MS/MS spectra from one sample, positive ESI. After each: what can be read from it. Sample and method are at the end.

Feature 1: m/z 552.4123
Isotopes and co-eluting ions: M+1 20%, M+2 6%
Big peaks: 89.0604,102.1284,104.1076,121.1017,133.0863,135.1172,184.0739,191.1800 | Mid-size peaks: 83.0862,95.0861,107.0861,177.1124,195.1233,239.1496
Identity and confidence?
Assigned ions: 135.1172 C10H15+, 133.0863 C6H13O3+. Ion formula probably C28H58NO9+. Estimated probability 0.64. Observed at 353 s. CE 27.5.

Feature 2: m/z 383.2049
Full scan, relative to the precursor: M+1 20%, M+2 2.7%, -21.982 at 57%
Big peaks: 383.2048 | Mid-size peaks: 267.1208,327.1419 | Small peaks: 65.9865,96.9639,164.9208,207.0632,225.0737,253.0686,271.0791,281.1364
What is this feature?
Neutral losses: C4H8 to 327.1419. Likely Tributyl citrate, CCCCOC(=O)CC(O)(CC(=O)OCCCC)C(=O)OCCCC (C18H32O7, [M+Na]+). Estimated probability 0.88. Observed at 358 s. CE 27.5.
Ranked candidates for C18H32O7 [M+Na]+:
- Tributyl citrate, CCCCOC(=O)CC(O)(CC(=O)OCCCC)C(=O)OCCCC (88%)
- tris(2-methylpropyl) 2-hydroxypropane-1,2,3-tricarboxylate, CC(C)COC(=O)CC(O)(CC(=O)OCC(C)C)C(=O)OCC(C)C (6%)
- something else (6%)

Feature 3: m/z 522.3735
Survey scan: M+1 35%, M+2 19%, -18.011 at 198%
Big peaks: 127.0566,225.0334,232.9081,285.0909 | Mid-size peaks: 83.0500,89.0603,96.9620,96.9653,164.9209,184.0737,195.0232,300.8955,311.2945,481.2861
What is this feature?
By mass alone: 89.0603 C4H9O2+, 83.0500 C5H7O+. Ranked ion formulas (unconfirmed): C29H52N3O3S+, score 0.14. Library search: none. Observed at 351 s. CE 27.5.

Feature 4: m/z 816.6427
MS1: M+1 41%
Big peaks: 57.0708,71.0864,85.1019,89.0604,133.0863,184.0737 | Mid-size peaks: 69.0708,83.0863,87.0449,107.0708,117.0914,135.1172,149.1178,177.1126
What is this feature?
By mass alone: 149.1178 C7H17O3+, 135.1172 C10H15+, 133.0863 C6H13O3+, 107.0708 C4H11O3+, 89.0604 C4H9O2+, 87.0449 C4H7O2+, 85.1019 C6H13+, 83.0863 C6H11+. Often a marker: 133.0863 (polyethylene glycol unit), 89.0604 (polyethylene glycol unit); isomers are possible. No formula scored well. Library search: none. Observed at 362 s. CE 27.5.

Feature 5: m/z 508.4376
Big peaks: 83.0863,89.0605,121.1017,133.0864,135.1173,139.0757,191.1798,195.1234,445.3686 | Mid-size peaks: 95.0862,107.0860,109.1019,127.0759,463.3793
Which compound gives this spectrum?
Ion formula probably C31H58NO4+. Estimated probability 0.70. The spectrum may be mixed. Observed at 364 s. CE 27.5.

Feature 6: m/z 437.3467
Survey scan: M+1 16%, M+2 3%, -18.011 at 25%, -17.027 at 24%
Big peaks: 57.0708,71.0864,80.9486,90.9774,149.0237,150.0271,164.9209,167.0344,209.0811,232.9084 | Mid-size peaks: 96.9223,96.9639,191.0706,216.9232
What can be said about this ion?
Composition C26H46NO4+; not identified further. What was isolated is the M+1 isotope of that ion. Observed at 363 s. CE 27.5.

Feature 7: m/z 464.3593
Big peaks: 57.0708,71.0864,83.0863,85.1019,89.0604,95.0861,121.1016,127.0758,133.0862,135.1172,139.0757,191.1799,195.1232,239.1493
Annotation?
Ion formula probably C24H50NO7+. The call may need more than this one scan. Estimated probability 0.81. The spectrum may be mixed. Observed at 365 s. CE 27.5.
Ranked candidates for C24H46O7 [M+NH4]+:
- Tetraethylene glycol di(2-ethylhexanoate), CCCCC(CC)C(=O)OCCOCCOCCOCCOC(=O)C(CC)CCCC (48%)
- 2-[2-[2-(2-octanoyloxyethoxy)ethoxy]ethoxy]ethyl octanoate, CCCCCCCC(=O)OCCOCCOCCOCCOC(=O)CCCCCCC (3%)
- something else (49%)

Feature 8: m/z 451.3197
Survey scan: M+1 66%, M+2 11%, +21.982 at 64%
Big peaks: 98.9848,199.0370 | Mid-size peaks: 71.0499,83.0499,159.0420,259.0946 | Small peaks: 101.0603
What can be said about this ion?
By mass alone: 83.0499 C5H7O+, 71.0499 C4H7O+. No formula scored well. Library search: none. Observed at 348 s. CE 27.5.

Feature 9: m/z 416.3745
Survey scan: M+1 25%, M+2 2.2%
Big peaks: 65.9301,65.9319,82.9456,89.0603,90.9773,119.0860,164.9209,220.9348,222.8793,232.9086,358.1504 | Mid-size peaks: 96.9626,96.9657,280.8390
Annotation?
Ion formula probably C24H50NO4+. The call may need more than this one scan. Some main peaks are unassigned, so the spectrum may be mixed. Observed at 363 s. CE 27.5.

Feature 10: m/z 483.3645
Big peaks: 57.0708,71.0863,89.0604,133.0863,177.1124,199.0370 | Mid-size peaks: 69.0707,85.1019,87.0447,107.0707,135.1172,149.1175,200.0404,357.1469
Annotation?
By mass alone: 149.1175 C7H17O3+, 133.0863 C6H13O3+, 107.0707 C4H11O3+, 89.0604 C4H9O2+, 87.0447 C4H7O2+, 85.1019 C6H13+, 71.0863 C5H11+, 69.0707 C5H9+. Often a marker: 133.0863 (polyethylene glycol unit), 89.0604 (polyethylene glycol unit); isomers are possible. No formula scored well. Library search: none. The spectrum may be mixed. Observed at 354 s. CE 27.5.

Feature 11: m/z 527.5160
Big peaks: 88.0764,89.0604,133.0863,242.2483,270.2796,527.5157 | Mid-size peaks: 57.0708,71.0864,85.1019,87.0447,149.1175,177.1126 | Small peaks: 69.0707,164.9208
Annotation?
By mass alone: 149.1175 C7H17O3+, 133.0863 C6H13O3+, 89.0604 C4H9O2+, 88.0764 C4H10NO+, 87.0447 C4H7O2+, 85.1019 C6H13+, 71.0864 C5H11+. Often a marker: 133.0863 (polyethylene glycol unit), 89.0604 (polyethylene glycol unit); isomers are possible. No formula scored well. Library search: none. The spectrum may be mixed. Observed at 349 s. CE 27.5.

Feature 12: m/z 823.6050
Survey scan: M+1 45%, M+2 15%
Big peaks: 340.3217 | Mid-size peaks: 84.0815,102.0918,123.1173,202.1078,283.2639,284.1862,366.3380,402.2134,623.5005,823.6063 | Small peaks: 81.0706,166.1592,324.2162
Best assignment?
By mass alone: 123.1173 C9H15+, 102.0918 C5H12NO+, 84.0815 C5H10N+. No formula scored well. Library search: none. Observed at 354 s. CE 27.5.

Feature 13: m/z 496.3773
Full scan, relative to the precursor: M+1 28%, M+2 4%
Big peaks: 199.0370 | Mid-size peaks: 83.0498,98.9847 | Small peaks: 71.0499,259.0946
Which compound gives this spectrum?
Ion formula probably C27H55KNO4+. Another ion of the same compound would help confirm this. Estimated probability 0.54. Observed at 350 s. CE 27.5.

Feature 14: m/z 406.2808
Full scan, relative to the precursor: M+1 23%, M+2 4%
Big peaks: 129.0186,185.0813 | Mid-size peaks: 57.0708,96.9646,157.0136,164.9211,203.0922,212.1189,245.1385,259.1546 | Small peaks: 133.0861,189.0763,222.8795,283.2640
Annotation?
Main product ions: 185.0813 C9H13O4+, 129.0186 C5H5O4+. [M+NH4]+ of C20H36O7; a weak lead is CCCCCCOC(=O)C(O)(CC(=O)OCCCC)CC(=O)OCCCC or something close to it. Estimated probability 0.52. Observed at 352 s. CE 27.5.
Ranked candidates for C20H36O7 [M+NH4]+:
- CCCCCCOC(=O)C(O)(CC(=O)OCCCC)CC(=O)OCCCC (41%)
- CCCCCCOC(=O)CC(O)(CC(=O)OCCCC)C(=O)OCCCC (in silico) (7%)
- something else (52%)

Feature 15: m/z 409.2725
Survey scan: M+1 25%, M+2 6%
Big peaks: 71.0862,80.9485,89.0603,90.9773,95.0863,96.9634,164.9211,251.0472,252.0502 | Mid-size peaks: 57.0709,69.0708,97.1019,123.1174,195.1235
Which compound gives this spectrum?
Composition C22H42KO4+; not identified further. Another ion of the same compound would help confirm this. Some main peaks are unassigned, so the spectrum may be mixed. Observed at 348 s. CE 27.5.

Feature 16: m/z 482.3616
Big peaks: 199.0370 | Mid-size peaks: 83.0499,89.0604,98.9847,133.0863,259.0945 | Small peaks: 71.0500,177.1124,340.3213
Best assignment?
By mass alone: 133.0863 C6H13O3+, 89.0604 C4H9O2+, 83.0499 C5H7O+. Ranked ion formulas (unconfirmed): C24H53NO6P+, score 0.69. The first would be C24H52NO6P as [M+H]+. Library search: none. Observed at 350 s. CE 27.5.

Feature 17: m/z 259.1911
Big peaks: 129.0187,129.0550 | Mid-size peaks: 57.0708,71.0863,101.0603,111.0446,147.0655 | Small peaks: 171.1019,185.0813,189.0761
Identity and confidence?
Ion C14H27O4+, likely [M+H]+ of C14H26O4; structure open. The spectrum may be mixed. Observed at 349 s. CE 27.5.

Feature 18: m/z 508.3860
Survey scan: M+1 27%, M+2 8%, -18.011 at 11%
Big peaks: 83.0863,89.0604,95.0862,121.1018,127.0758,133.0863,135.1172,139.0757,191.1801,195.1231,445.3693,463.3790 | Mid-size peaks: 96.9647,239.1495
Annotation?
Ion C26H54NO8+, likely [M+NH4]+ of C26H50O8; structure open. Estimated probability 0.75. Observed at 364 s. CE 27.5.

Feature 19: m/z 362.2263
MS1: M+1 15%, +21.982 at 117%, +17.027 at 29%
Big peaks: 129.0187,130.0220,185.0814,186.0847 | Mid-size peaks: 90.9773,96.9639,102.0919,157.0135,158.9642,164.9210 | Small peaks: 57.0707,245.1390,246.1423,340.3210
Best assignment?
Likely Tributyl citrate, CCCCOC(=O)CC(O)(CC(=O)OCCCC)C(=O)OCCCC (C18H32O7, [M+H]+). What was isolated is the M+1 isotope of that ion. Estimated probability 0.77. Observed at 348 s. CE 27.5.

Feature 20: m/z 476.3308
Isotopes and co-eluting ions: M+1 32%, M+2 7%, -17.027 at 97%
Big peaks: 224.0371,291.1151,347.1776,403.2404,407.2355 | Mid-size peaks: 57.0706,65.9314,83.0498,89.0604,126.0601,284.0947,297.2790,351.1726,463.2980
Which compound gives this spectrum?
Ion formula probably C28H47NO3P+. Another ion of the same compound would help confirm this. Estimated probability 0.71. Observed at 353 s. CE 27.5.

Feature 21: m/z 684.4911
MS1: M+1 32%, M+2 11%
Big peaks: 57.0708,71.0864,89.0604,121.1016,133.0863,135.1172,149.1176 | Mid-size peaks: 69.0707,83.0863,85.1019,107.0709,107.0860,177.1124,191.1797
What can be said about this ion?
Ion formula probably C34H70NO12+. Estimated probability 0.70. Observed at 357 s. CE 27.5.
Ranked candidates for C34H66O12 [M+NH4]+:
- CC(C)CC(C)(C#CC(C)(CC(C)C)OCCOCCOCCOCCOCCO)OCCOCCOCCOCCOCCO (35%)
- something else (65%)

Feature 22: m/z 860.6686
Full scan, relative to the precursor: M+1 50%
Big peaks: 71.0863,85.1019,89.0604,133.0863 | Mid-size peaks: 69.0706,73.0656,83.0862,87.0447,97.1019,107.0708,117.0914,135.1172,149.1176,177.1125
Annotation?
[M+NH4]+ of C44H90O14; a weak lead is CCCCCCCCCCCCCCCCCCOCCOCCOCCOCCOCCOCCOCCOCCOCCOCCOCCOCCOCCO or something close to it. Estimated probability 0.52. Observed at 359 s. CE 27.5.
Ranked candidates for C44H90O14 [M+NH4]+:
- CCCCCCCCCCCCCCCCCCOCCOCCOCCOCCOCCOCCOCCOCCOCCOCCOCCOCCOCCO (52%)
- something else (48%)

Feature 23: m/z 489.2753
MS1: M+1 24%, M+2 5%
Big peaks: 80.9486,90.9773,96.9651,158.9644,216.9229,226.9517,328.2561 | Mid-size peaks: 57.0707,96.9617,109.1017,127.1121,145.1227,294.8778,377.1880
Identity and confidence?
By mass alone: 145.1227 C8H17O2+, 127.1121 C8H15O+, 109.1017 C8H13+. No formula scored well. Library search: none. Observed at 350 s. CE 27.5.

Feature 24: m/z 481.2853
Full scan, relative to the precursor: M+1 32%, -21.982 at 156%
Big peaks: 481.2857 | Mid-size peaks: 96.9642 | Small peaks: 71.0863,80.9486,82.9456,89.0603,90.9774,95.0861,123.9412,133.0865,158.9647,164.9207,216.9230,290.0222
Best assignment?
Ion formula probably C28H43NaO3P+. Another ion of the same compound would help confirm this. Observed at 359 s. CE 27.5.

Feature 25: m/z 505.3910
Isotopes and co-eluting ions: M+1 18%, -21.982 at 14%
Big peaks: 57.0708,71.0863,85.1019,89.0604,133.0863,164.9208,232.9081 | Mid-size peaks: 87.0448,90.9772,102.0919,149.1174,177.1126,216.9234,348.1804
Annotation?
Reads as multiply charged ion. Another ion of the same compound would help confirm this. Estimated probability 0.90. Observed at 355 s. CE 27.5.

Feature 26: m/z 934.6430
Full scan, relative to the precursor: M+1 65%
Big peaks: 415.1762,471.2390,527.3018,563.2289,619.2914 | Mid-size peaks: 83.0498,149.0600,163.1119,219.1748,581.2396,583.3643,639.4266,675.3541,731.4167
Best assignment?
Tentatively CC(C)(C)c1cc(CCC(=O)OCC(CO)(COC(=O)CCc2cc(C(C)(C)C)c(O)c(C(C)(C)C)c2)COC(=O)CCc2cc(C(C)(C)C)c(O)c(C(C)(C)C)c2)cc(C(C)(C)C)c1O (C56H84O10, [M+NH4]+). Estimated probability 0.70. Observed at 366 s. CE 27.5.
Ranked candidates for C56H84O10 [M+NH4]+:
- CC(C)(C)c1cc(CCC(=O)OCC(CO)(COC(=O)CCc2cc(C(C)(C)C)c(O)c(C(C)(C)C)c2)COC(=O)CCc2cc(C(C)(C)C)c(O)c(C(C)(C)C)c2)cc(C(C)(C)C)c1O (70%)
- something else (30%)

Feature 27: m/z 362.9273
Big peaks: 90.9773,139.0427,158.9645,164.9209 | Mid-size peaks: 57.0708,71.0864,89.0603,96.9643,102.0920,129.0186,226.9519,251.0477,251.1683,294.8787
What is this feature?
Likely salt cluster ion: C5H5O10Na6+. Estimated probability 0.94. The spectrum may be mixed. Observed at 361 s. CE 27.5.

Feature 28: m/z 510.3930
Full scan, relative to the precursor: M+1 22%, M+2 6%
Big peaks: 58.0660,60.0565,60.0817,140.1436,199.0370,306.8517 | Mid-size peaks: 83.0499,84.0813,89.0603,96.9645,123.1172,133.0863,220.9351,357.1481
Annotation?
Main product ions: 199.0370 C5H12O6P+, 60.0817 C3H10N+, 58.0660 C3H8N+. Ion formula probably C26H57NO6P+. Estimated probability 0.61. Observed at 354 s. CE 27.5.

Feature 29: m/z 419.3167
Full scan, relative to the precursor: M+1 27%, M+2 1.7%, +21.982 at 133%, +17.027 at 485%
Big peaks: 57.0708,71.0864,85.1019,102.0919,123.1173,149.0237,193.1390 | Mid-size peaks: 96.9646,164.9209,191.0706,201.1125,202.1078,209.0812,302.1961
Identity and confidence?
By mass alone: 123.1173 C9H15+, 102.0919 C5H12NO+, 85.1019 C6H13+. No formula scored well. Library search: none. Observed at 361 s. CE 27.5.

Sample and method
Source: Homo sapiens
Instrument: Thermo Q Exactive Orbitrap
Preparation in this study: Three-phase extraction (Hex:EtAc:ACN:water) with SPLASH internal standards; hexane and ACN phases analysed separately; reversed-phase Accucore C18 LC, Q Exactive Orbitrap, positive mode, dd-MS2.
Material: adipose tissue
Extract: acetonitrile phase (polar lipids)
Clinical group: healthy
Sample: sample source: Gluteal WAT; extraction phase: ACN
Dataset: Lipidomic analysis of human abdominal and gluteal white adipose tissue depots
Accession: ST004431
